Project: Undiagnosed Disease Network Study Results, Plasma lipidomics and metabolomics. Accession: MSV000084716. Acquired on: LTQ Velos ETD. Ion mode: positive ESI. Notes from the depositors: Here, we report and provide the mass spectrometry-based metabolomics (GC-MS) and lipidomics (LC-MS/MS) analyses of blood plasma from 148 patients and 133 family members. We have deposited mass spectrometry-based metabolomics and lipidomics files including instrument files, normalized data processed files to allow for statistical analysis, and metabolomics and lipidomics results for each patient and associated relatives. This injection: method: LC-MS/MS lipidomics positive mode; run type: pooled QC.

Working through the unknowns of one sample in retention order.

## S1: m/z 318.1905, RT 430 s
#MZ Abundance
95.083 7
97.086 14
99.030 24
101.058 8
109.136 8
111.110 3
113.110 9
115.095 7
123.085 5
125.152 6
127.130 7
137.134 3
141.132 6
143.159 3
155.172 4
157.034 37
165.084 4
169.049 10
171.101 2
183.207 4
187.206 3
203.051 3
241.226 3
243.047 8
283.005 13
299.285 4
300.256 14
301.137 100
Ion formula C15H28NO6+; adduct and structure open. This scan alone may not settle the call. Some main peaks are unassigned, so the spectrum may be mixed.

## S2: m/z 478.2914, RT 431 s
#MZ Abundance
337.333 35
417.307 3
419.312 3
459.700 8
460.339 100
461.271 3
Best ion formula, uncertain: C23H45NO7P+. This scan alone may not settle the call. Some main peaks are unassigned, so the spectrum may be mixed.

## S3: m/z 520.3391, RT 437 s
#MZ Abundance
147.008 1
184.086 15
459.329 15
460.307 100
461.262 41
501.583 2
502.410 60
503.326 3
Ion formula C26H51NO7P+; adduct and structure open. This scan alone may not settle the call. Some main peaks are unassigned, so the spectrum may be mixed.

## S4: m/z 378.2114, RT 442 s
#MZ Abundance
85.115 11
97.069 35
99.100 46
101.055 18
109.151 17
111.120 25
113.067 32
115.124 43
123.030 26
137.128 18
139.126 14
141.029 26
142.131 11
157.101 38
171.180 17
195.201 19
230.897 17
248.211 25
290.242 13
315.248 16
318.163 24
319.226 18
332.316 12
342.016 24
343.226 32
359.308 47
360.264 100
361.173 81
By mass alone: 157.101 C12H13+, 141.029 C5H5N2O3+.

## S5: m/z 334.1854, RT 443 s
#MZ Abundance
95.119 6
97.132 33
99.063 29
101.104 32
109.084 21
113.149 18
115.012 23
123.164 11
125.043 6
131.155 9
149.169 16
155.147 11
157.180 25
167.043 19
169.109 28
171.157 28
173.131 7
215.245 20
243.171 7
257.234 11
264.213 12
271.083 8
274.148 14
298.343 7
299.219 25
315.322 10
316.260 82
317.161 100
Best ion formula, uncertain: C15H28NO7+. This scan alone may not settle the call.

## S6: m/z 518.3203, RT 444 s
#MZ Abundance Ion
104.107 11 C5H14NO+
146.982 88 C2H5NaO4P+
257.247 1
280.262 1
313.273 58 C19H37O3+
335.255 3
459.247 100 C21H41NaO7P+ (loss of C3H9N)
518.321 19 C24H50NNaO7P+ precursor
Tentatively the lipid LPC 16:0 (C24H50NO7P, [M+Na]+).

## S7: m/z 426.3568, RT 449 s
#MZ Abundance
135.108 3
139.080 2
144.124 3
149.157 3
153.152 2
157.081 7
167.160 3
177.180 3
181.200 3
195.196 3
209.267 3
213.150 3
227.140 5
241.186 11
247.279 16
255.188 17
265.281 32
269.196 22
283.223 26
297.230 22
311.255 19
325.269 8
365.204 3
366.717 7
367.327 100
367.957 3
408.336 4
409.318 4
Best ion formula, uncertain: C25H48NO4+. This scan alone may not settle the call.

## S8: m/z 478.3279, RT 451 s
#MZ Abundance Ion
95.085 1
109.101 1
125.000 5 C2H6O4P+
163.015 10 C5H8O4P+
166.063 1
181.026 4 C5H10O5P+
184.073 3 C5H15NO4P+
239.237 1 C16H31O+
283.263 1 C18H35O2+ (loss of C6H14NO4P)
419.256 24 C21H40O6P+ (loss of C3H9N)
420.259 6
478.329 100 C24H49NO6P+ precursor
Likely the lipid LPC O-16:2 (C24H48NO6P, [M+H]+).

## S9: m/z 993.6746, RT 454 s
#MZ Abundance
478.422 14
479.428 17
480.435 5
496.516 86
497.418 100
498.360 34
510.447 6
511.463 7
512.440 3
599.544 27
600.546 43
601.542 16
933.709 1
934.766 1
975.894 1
Best ion formula, uncertain: C48H101N2O14P2+. What was isolated is the M+2 isotope of that ion.

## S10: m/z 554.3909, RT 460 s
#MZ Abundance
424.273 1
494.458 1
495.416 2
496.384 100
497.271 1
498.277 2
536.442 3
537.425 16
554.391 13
Best ion formula, uncertain: C26H57N3O7P+. This scan alone may not settle the call.

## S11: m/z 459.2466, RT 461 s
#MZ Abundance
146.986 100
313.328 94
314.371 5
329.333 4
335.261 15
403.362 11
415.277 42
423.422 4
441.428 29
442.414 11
Best ion formula, uncertain: C21H41NaO7P+.

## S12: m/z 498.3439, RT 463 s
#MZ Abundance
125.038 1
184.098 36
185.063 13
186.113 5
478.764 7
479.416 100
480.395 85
Best ion formula, uncertain: C24H51NO7P+. What was isolated is the M+2 isotope of that ion.

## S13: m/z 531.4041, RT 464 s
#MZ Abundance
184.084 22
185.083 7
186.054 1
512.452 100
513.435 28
Best ion formula, uncertain: C33H55O5+. This scan alone may not settle the call. Some main peaks are unassigned, so the spectrum may be mixed.

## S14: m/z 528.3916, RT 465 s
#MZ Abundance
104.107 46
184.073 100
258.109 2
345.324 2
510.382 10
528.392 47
Mass differences fit H2O to 510.382. By mass alone: 104.107 C5H14NO+. Commonly read as 104.107 (choline), though other structures fit.

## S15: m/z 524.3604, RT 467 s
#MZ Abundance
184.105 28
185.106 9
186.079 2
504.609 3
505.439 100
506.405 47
Ion formula C26H53NO7P+; adduct and structure open. What was isolated is the M+2 isotope of that ion.
